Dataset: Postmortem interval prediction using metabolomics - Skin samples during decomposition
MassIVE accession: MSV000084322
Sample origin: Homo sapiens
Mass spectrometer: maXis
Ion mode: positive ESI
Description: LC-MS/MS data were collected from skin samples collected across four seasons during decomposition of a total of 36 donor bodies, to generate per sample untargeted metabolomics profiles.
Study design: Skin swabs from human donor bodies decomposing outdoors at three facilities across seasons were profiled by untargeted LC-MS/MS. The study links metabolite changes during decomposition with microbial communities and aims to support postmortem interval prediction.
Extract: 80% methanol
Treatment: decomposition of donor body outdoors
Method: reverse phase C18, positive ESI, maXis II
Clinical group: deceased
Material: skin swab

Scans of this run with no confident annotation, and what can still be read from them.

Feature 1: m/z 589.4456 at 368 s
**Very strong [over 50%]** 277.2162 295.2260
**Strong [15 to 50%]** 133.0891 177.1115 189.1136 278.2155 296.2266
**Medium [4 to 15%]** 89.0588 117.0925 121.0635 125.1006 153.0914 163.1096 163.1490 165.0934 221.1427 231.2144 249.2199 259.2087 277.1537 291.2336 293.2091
Best ion formula, uncertain: C36H61O6+. Another ion of the same compound would help confirm this. (p = 0.82).
Peak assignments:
- 117.0925 = C6H13O2+
- 121.0635 = C8H9O+
- 153.0914 = C9H13O2+
- 163.1490 = C12H19+
- 189.1136 = C9H17O4+
- 249.2199 = C17H29O+
- 259.2087 = C18H27O+
- 277.2162 = C18H29O2+
- 291.2336 = C19H31O2+
- 293.2091 = C18H29O3+
- 295.2260 = C18H31O3+

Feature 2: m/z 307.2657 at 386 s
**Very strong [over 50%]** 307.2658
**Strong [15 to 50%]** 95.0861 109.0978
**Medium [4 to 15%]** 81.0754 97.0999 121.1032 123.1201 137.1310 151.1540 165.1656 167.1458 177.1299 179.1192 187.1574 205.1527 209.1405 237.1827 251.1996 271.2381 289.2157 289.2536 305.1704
Best ion formula, uncertain: C20H35O2+. This scan alone may not settle the call. (p = 0.88).
Peak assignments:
- 95.0861 = C7H11+
- 97.0999 = C7H13+
- 137.1310 = C10H17+
- 165.1656 = C12H21+
- 237.1827 = C15H25O2+ (loss of C5H10)
- 251.1996 = C16H27O2+ (loss of C4H8)
- 289.2536 = C20H33O+ (loss of H2O)
- 307.2658 = C20H35O2+ precursor

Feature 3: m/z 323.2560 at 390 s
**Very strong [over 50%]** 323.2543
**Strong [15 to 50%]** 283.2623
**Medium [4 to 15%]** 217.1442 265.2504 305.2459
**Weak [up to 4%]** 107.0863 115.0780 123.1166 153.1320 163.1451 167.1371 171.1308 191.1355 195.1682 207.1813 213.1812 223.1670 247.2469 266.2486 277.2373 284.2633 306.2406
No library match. Candidate ion formulas, none certain: C20H35O3+ (score 0.83, explains 39%). Assuming C20H35O3+: fragments: 305.2459 C20H33O2+, 265.2504 C18H33O+, 223.1670 C14H23O2+, 123.1166 C9H15+, 107.0863 C8H11+. Precursor loses H2O to 305.2459.

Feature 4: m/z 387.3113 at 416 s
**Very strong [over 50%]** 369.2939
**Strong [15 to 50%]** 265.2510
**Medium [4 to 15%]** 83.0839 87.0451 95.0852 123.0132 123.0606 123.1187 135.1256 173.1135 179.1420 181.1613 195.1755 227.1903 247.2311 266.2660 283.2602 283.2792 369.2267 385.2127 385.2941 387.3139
Best ion formula, uncertain: C22H43O5+. This scan alone may not settle the call. Some main peaks are unassigned, so the spectrum may be mixed.

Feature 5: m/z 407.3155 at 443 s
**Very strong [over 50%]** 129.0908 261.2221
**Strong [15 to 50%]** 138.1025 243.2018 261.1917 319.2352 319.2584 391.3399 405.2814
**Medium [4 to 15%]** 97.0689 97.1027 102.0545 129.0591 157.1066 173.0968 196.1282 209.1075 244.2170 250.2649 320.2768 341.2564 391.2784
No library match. No confident formula. Fragments with one fitting formula: 102.0545 C4H8NO2+, 97.1027 C7H13+.

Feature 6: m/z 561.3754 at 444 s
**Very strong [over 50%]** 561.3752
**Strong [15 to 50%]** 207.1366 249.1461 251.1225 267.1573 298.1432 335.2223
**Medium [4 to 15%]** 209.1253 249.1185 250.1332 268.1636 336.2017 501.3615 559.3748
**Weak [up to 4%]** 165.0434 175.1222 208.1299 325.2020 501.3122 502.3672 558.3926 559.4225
Best ion formula, uncertain: C31H54NaO7+. (p = 0.53).
Peak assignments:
- 501.3615 = C31H49O5+ (loss of H5NaO2)
- 561.3752 = C31H54NaO7+ precursor

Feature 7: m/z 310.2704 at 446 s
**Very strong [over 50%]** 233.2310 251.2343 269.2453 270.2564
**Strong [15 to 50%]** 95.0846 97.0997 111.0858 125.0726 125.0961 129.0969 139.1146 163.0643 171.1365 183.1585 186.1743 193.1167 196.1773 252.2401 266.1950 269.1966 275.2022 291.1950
Best ion formula, uncertain: C19H36NO2+. This scan alone may not settle the call. Some main peaks are unassigned, so the spectrum may be mixed.

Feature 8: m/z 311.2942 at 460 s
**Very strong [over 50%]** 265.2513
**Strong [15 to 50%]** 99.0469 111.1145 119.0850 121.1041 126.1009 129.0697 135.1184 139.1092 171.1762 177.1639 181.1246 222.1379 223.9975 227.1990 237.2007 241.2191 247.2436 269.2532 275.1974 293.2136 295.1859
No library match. No confident formula. Precursor loses C2H6O to 265.2513. Fragments with one fitting formula: 171.1762 C11H23O+.

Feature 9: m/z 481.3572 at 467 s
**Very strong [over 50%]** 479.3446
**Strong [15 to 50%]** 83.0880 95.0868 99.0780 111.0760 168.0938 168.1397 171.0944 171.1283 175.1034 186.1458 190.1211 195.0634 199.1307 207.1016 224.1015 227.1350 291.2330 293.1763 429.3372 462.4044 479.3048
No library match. No confident formula. Fragments with one fitting formula: 95.0868 C7H11+.

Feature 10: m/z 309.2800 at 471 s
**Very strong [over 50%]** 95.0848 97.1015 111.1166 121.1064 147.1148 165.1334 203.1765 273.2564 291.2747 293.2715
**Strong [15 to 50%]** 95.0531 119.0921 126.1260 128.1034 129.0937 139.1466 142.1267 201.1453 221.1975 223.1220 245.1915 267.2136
Best ion formula, uncertain: C20H37O2+. Some main peaks are unassigned, so the spectrum may be mixed.

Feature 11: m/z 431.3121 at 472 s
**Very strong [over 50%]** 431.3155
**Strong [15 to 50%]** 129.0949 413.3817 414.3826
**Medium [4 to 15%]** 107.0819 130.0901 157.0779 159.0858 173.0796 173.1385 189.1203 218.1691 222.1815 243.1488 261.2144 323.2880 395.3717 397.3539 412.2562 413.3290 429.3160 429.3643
Best ion formula, uncertain: C27H43O4+. The call may need more than this one scan.

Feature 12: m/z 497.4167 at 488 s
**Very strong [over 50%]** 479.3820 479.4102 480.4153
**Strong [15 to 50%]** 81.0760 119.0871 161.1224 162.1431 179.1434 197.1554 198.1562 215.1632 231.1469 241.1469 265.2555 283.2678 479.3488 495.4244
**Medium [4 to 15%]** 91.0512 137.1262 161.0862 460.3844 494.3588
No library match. No confident formula. Precursor loses H2O to 479.4102.

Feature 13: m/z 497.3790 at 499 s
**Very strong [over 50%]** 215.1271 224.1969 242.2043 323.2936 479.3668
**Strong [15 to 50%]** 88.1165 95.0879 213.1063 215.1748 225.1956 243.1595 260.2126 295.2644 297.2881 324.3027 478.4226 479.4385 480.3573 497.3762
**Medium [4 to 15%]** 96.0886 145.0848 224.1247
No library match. No confident formula. Precursor loses NH3 to 480.3573, H2O to 479.3668.

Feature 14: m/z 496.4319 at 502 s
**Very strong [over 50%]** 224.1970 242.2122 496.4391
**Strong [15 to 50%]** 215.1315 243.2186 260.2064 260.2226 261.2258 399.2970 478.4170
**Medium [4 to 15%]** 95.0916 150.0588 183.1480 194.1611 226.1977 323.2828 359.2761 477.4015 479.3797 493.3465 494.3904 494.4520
Best ion formula, uncertain: C30H58NO4+. This scan alone may not settle the call.

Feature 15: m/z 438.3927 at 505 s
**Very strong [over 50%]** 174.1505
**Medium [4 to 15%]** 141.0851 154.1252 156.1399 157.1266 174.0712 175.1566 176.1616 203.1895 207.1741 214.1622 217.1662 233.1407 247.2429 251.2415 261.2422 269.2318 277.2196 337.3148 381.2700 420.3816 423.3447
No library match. Candidate ion formulas, none certain: C27H52NO3+ (score 0.86, explains 47%). If right, neutral C27H51NO3, [M+H]+. Assuming C27H52NO3+: peaks explained: 420.3816 C27H50NO2+, 261.2422 C15H33O3+, 247.2429 C18H31+, 207.1741 C14H23O+, 174.1505 C9H20NO2+, 156.1399 C9H18NO+.

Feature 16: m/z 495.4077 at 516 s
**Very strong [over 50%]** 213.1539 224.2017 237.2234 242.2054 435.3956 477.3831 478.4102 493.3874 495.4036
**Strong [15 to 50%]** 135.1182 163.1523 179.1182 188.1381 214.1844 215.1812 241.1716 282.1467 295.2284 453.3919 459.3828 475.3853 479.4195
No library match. No confident formula. Fragments with one fitting formula: 135.1182 C10H15+.

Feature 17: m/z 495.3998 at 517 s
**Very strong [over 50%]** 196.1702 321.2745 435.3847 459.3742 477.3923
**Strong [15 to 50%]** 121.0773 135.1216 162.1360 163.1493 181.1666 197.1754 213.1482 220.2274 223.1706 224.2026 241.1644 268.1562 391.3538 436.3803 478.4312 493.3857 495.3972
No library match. No confident formula. Precursor loses H2O to 477.3923. Fragments with one fitting formula: 163.1493 C12H19+.

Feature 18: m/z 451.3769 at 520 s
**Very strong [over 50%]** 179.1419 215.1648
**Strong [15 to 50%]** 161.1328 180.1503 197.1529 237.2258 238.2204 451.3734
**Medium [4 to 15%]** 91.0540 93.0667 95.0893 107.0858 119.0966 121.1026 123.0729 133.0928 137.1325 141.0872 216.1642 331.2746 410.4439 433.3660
Best ion formula, uncertain: C28H51O4+. (p = 0.84).
Peak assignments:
- 91.0540 = C7H7+
- 107.0858 = C8H11+
- 121.1026 = C9H13+
- 137.1325 = C10H17+
- 161.1328 = C12H17+
- 179.1419 = C12H19O+
- 197.1529 = C12H21O2+
- 215.1648 = C12H23O3+
- 433.3660 = C28H49O3+ (loss of H2O)
- 451.3734 = C28H51O4+ precursor

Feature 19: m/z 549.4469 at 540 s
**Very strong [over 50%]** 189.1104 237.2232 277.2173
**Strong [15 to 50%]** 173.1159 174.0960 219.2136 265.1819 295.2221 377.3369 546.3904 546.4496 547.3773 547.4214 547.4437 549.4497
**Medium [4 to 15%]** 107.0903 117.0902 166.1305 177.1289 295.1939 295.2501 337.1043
Best ion formula, uncertain: C32H62NaO5+. Another ion of the same compound would help confirm this. (p = 0.71).
Peak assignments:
- 117.0902 = C6H13O2+
- 173.1159 = C9H17O3+
- 177.1289 = C12H17O+
- 189.1104 = C9H17O4+
- 237.2232 = C16H29O+
- 265.1819 = C16H25O3+
- 277.2173 = C18H29O2+
- 295.2221 = C16H32NaO3+
- 377.3369 = C23H46NaO2+

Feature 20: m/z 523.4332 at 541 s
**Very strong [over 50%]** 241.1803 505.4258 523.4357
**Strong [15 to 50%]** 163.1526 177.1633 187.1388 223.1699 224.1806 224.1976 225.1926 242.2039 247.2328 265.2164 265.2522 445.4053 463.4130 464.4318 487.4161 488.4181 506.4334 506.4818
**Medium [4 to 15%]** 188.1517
Best ion formula, uncertain: C32H59O5+. (p = 0.76).
Peak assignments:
- 177.1633 = C13H21+
- 223.1699 = C14H23O2+
- 241.1803 = C14H25O3+
- 265.2164 = C17H29O2+
- 265.2522 = C18H33O+
- 445.4053 = C30H53O2+ (loss of C2H6O3)
- 463.4130 = C30H55O3+ (loss of C2H4O2)
- 487.4161 = C32H55O3+ (loss of 2 H2O)
- 505.4258 = C32H57O4+ (loss of H2O)
- 523.4357 = C32H59O5+ precursor

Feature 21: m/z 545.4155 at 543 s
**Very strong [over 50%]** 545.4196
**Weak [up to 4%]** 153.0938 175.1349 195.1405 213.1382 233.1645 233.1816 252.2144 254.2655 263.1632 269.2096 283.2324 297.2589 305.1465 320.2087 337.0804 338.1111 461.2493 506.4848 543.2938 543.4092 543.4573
Best ion formula, uncertain: C32H58NaO5+. Another ion of the same compound would help confirm this.

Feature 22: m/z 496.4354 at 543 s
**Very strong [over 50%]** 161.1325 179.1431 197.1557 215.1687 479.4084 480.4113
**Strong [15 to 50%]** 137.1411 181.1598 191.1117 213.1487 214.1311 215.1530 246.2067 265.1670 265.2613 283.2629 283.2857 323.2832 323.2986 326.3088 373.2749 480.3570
Best ion formula, uncertain: C30H58NO4+. Another ion of the same compound would help confirm this. (p = 0.80).
Peak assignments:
- 161.1325 = C12H17+
- 179.1431 = C12H19O+
- 181.1598 = C12H21O+
- 197.1557 = C12H21O2+
- 213.1487 = C12H21O3+
- 246.2067 = C13H28NO3+
- 283.2629 = C18H35O2+
- 326.3088 = C20H40NO2+
- 479.4084 = C30H55O4+ (loss of NH3)
